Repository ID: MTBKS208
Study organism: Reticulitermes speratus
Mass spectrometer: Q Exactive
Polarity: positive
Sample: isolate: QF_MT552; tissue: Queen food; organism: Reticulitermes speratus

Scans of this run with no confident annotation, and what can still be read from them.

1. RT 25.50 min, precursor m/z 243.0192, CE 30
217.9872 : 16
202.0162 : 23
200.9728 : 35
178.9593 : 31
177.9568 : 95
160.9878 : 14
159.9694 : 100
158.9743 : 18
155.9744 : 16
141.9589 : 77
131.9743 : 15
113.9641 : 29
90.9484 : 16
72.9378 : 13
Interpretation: Likely inorganic or metal-containing ion. (p = 0.80)

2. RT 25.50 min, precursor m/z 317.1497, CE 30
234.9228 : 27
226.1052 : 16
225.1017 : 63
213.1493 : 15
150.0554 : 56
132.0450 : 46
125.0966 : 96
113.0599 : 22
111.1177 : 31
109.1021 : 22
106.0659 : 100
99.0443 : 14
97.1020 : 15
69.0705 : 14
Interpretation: No formula scored well. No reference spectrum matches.

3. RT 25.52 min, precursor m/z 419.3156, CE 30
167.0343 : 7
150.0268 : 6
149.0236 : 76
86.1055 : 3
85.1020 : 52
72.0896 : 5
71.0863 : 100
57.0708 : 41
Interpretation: Ion C26H43O4+, likely [M+H]+ of C26H42O4; structure open. (p = 0.99).
Fragment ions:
  m/z 167.0343 C8H7O4+
  m/z 149.0236 C8H5O3+
  m/z 85.1020 C6H13+
  m/z 71.0863 C5H11+
  m/z 57.0708 C4H9+
Structure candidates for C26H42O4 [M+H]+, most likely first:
  Diisononyl phthalate, CC(C)CCCCCCOC(=O)c1ccccc1C(=O)OCCCCCCC(C)C 0.30
  Bis(3,5,5-trimethylhexyl) phthalate, CC(CCOC(=O)c1ccccc1C(=O)OCCC(C)CC(C)(C)C)CC(C)(C)C 0.05
  bis(2,4-dimethylheptyl) benzene-1,2-dicarboxylate, CCCC(C)CC(C)COC(=O)c1ccccc1C(=O)OCC(C)CC(C)CCC 0.03
  something else 0.62

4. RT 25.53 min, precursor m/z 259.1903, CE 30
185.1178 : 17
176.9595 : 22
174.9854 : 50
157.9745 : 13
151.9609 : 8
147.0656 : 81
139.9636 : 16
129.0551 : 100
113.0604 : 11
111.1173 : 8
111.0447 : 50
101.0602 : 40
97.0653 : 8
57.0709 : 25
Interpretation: Ion C14H27O4+, likely [M+H]+ of C14H26O4; structure open. Class: Fatty Acyls. (p = 0.97).
Fragment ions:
  m/z 185.1178 C10H17O3+ (loss of C4H10O)
  m/z 147.0656 C6H11O4+
  m/z 129.0551 C6H9O3+
  m/z 113.0604 C6H9O2+
  m/z 111.1173 C8H15+
  m/z 111.0447 C6H7O2+
  m/z 101.0602 C5H9O2+
  m/z 97.0653 C6H9O+
  m/z 57.0709 C4H9+
Structure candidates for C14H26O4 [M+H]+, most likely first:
  dibutyladipate, CCCCOC(=O)CCCCC(=O)OCCCC 0.30
  Diisobutyl adipate, CC(C)COC(=O)CCCCC(=O)OCC(C)C 0.19
  something else 0.51

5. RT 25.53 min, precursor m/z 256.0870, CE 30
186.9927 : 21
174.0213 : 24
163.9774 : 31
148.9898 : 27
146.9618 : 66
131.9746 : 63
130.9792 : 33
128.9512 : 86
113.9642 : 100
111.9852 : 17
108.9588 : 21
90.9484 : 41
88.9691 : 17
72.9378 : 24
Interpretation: Likely iron adduct ion: FeC10H20N2O2+. (p = 0.95)

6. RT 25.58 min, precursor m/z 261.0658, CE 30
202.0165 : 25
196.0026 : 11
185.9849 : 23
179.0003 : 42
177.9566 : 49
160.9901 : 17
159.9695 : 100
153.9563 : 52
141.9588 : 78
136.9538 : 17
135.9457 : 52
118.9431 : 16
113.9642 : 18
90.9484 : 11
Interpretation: Likely iron adduct ion: FeC9H19NO4+. (p = 0.83)

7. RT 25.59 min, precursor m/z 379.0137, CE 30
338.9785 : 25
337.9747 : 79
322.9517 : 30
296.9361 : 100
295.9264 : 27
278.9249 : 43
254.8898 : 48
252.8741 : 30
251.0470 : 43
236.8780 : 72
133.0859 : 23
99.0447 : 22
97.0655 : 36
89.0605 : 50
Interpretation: Likely inorganic or metal-containing ion. (p = 0.80)

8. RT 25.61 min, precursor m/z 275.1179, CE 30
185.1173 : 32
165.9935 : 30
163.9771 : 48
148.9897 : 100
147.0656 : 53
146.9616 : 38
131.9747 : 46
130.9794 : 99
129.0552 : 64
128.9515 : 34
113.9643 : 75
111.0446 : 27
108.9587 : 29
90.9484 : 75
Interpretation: Likely iron adduct ion: FeC11H25NO3+. (p = 0.91)

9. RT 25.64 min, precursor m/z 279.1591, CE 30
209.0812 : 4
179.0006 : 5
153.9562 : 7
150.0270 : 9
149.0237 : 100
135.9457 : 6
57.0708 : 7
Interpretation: Tentative composition C16H23O4+. The call may need more than this one scan. (p = 0.83).
Fragment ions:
  m/z 149.0237 C8H5O3+
  m/z 57.0708 C4H9+
Structure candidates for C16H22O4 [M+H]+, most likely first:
  Dibutyl phthalate, CCCCOC(=O)c1ccccc1C(=O)OCCCC 0.30
  Diisobutyl phthalate, CC(C)COC(=O)c1ccccc1C(=O)OCC(C)C 0.07
  something else 0.63

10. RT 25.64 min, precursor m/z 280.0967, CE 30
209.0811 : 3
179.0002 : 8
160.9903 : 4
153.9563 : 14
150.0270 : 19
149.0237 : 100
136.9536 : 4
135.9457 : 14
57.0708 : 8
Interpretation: Candidate ion formulas, none certain: C17H14NO3+ (score 0.37, explains 30%). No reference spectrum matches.

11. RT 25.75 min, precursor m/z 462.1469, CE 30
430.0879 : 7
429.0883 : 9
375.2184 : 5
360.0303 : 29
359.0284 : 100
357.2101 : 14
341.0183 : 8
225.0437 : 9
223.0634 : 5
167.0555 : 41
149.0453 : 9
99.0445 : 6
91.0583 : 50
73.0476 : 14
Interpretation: Likely siloxane background ion. (p = 0.95)

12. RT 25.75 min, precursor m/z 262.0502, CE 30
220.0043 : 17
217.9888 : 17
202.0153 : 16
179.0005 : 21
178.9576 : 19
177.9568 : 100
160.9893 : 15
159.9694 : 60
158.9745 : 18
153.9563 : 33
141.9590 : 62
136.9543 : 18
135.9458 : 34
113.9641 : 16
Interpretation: Likely inorganic or metal-containing ion. (p = 0.80)

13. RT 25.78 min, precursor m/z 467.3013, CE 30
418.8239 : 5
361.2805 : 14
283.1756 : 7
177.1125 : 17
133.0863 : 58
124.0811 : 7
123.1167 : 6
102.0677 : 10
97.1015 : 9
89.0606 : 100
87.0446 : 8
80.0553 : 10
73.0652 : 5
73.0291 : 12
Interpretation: No formula scored well. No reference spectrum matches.

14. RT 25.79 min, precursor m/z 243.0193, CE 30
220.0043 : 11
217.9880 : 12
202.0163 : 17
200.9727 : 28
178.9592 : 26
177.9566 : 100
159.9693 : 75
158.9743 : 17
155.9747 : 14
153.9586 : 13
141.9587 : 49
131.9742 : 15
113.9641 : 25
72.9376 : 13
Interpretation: Likely inorganic or metal-containing ion. (p = 0.80)

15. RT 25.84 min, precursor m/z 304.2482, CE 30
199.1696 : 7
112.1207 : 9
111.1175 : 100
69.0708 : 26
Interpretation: Likely 2,2,4-Trimethyl-1,3-pentadienol diisobutyrate, CC(C)C(=O)OCC(C)(C)C(OC(=O)C(C)C)C(C)C (C16H30O4, [M+NH4]+). Class: Carboxylic acids and derivatives. (p = 0.87).
Fragment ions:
  m/z 199.1696 C12H23O2+
  m/z 111.1175 C8H15+
  m/z 69.0708 C5H9+
Structure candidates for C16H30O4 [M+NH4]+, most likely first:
  2,2,4-Trimethyl-1,3-pentadienol diisobutyrate, CC(C)C(=O)OCC(C)(C)C(OC(=O)C(C)C)C(C)C 0.87
  (3-butanoyloxy-2,2,4-trimethylpentyl) butanoate, CCCC(=O)OCC(C)(C)C(OC(=O)CCC)C(C)C 0.04
  something else 0.09

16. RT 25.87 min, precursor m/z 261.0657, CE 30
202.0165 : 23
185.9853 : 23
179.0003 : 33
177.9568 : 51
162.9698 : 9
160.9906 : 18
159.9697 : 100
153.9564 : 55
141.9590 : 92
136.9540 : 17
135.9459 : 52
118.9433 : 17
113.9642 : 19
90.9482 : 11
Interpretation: Likely iron adduct ion: FeC9H19NO4+. (p = 0.83)

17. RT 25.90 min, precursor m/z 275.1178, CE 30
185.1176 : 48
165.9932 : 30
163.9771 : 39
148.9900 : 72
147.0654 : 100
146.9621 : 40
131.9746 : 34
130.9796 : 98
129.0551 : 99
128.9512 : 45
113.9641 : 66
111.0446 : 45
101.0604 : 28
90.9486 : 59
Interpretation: Likely iron adduct ion: FeC11H25NO3+. (p = 0.91)

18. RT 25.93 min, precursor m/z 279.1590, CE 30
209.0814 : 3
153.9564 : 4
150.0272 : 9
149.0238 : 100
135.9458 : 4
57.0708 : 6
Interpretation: Tentatively Dibutyl phthalate, CCCCOC(=O)c1ccccc1C(=O)OCCCC or a related isomer (C16H22O4, [M+H]+). Class: Benzene and substituted derivatives. (p = 0.55).
Fragment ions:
  m/z 149.0238 C8H5O3+
  m/z 57.0708 C4H9+
Structure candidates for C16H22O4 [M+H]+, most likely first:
  Dibutyl phthalate, CCCCOC(=O)c1ccccc1C(=O)OCCCC 0.55
  Diisobutyl phthalate, CC(C)COC(=O)c1ccccc1C(=O)OCC(C)C 0.11
  something else 0.34

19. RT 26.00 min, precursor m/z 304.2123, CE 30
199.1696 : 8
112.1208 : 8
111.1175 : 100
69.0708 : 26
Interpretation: Candidate ion formulas, none certain: C15H30NO5+ (score 0.57, explains 54%). Under C15H30NO5+: fragment formulas: 199.1696 C12H23O2+, 111.1175 C8H15+, 69.0708 C5H9+. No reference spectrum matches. The spectrum may be mixed.

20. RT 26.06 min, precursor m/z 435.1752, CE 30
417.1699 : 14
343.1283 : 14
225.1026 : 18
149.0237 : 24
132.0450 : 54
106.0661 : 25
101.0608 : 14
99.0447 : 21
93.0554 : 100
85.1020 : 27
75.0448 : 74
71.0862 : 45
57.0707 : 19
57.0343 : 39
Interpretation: Tentative composition C21H27N2O8+. (p = 0.63).
Fragment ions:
  m/z 225.1026 C14H13N2O+
  m/z 149.0237 C8H5O3+
  m/z 132.0450 C8H6NO+
  m/z 106.0661 C7H8N+
  m/z 101.0608 C5H9O2+
  m/z 99.0447 C5H7O2+
  m/z 93.0554 C3H9O3+
  m/z 85.1020 C6H13+
  m/z 75.0448 C3H7O2+
  m/z 71.0862 C5H11+
  m/z 57.0707 C4H9+
  m/z 57.0343 C3H5O+
Structure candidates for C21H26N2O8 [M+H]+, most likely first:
  O=C(Nc1ccc(Cc2ccc(NC(=O)OCC(O)CO)cc2)cc1)OCC(O)CO (in silico) 0.18
  something else 0.82

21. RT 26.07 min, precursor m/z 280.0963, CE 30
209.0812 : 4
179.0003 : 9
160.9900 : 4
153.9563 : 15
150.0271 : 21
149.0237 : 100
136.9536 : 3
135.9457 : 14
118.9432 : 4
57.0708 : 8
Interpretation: Candidate ion formulas, none certain: C17H14NO3+ (score 0.15, explains 35%). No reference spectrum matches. The spectrum may be mixed.

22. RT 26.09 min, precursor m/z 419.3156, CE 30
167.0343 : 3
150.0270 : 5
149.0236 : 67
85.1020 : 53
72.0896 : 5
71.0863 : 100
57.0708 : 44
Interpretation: Ion C26H43O4+, likely [M+H]+ of C26H42O4; structure open. Class: Benzene and substituted derivatives. (p = 0.99).
Fragment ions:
  m/z 149.0236 C8H5O3+
  m/z 85.1020 C6H13+
  m/z 71.0863 C5H11+
  m/z 57.0708 C4H9+
Structure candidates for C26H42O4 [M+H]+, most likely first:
  Diisononyl phthalate, CC(C)CCCCCCOC(=O)c1ccccc1C(=O)OCCCCCCC(C)C 0.30
  Bis(3,5,5-trimethylhexyl) phthalate, CC(CCOC(=O)c1ccccc1C(=O)OCCC(C)CC(C)(C)C)CC(C)(C)C 0.05
  bis(2,4-dimethylheptyl) benzene-1,2-dicarboxylate, CCCC(C)CC(C)COC(=O)c1ccccc1C(=O)OCC(C)CC(C)CCC 0.03
  something else 0.62

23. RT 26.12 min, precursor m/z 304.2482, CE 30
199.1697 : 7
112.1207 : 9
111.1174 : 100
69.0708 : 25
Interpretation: Likely 2,2,4-Trimethyl-1,3-pentadienol diisobutyrate, CC(C)C(=O)OCC(C)(C)C(OC(=O)C(C)C)C(C)C (C16H30O4, [M+NH4]+). Class: Carboxylic acids and derivatives. (p = 0.87).
Fragment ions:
  m/z 199.1697 C12H23O2+
  m/z 111.1174 C8H15+
  m/z 69.0708 C5H9+
Structure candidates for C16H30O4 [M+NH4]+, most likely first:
  2,2,4-Trimethyl-1,3-pentadienol diisobutyrate, CC(C)C(=O)OCC(C)(C)C(OC(=O)C(C)C)C(C)C 0.87
  (3-butanoyloxy-2,2,4-trimethylpentyl) butanoate, CCCC(=O)OCC(C)(C)C(OC(=O)CCC)C(C)C 0.04
  something else 0.09

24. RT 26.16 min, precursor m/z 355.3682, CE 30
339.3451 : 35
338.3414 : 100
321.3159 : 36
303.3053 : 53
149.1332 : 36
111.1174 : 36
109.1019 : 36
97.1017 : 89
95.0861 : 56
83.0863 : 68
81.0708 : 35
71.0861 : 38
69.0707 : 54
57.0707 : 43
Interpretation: The ion is C22H47N2O+. (p = 0.98).
Fragment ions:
  m/z 149.1332 C11H17+
  m/z 111.1174 C8H15+
  m/z 109.1019 C8H13+
  m/z 97.1017 C7H13+
  m/z 95.0861 C7H11+
  m/z 83.0863 C6H11+
  m/z 81.0708 C6H9+
  m/z 71.0861 C5H11+
  m/z 69.0707 C5H9+
  m/z 57.0707 C4H9+

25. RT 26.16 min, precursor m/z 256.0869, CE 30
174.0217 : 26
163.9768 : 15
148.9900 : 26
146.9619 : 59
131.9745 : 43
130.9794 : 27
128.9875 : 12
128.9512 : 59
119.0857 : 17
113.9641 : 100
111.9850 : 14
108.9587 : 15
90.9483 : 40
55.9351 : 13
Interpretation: Likely iron adduct ion: FeC10H20N2O2+. (p = 0.95)

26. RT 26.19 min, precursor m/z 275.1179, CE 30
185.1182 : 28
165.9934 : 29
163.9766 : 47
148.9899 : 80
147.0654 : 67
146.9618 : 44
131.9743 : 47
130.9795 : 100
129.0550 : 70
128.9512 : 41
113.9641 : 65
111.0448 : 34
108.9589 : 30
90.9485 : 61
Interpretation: Likely iron adduct ion: FeC11H25NO3+. (p = 0.91)

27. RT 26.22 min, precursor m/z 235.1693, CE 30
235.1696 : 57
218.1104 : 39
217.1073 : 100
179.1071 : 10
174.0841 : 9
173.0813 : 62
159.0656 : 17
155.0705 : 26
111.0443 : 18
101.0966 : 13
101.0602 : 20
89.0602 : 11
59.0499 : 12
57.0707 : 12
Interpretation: Tentative composition C15H23O2+. The call may need more than this one scan. Much of the strong signal is not assigned to this ion.

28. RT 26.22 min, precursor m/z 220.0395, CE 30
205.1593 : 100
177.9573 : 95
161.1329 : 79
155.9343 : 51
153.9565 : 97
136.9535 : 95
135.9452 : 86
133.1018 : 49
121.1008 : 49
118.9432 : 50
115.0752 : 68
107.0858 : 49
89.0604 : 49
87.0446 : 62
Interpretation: Likely iron adduct ion: FeC7H16O4+. A better scan would help confirm this. (p = 0.71)

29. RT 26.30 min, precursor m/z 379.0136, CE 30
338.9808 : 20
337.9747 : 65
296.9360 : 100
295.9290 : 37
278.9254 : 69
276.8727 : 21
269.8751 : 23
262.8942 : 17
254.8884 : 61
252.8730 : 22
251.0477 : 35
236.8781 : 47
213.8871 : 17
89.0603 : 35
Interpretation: Likely inorganic or metal-containing ion. (p = 0.80)
